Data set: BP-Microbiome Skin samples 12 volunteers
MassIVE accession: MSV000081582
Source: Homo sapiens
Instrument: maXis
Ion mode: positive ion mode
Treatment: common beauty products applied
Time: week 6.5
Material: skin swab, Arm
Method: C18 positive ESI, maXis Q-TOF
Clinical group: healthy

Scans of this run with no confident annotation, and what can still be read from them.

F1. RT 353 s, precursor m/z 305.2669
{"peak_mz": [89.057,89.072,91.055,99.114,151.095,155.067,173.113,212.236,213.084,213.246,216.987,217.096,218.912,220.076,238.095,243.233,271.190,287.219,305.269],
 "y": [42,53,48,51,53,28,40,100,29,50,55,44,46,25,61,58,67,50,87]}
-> Best ion formula, uncertain: C17H37O4+. A better scan would help confirm this.

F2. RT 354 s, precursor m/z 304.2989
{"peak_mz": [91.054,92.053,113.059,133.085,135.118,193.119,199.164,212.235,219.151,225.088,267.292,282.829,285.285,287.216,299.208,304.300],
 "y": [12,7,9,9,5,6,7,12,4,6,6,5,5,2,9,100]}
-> Best ion formula, uncertain: C21H38N+.

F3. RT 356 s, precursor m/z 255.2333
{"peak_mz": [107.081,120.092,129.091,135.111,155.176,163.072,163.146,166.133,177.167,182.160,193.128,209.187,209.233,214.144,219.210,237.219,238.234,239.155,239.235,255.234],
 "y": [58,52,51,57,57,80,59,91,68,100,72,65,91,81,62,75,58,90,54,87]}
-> Best ion formula, uncertain: C16H31O2+. A better scan would help confirm this. Much of the strong signal is not assigned to this ion.
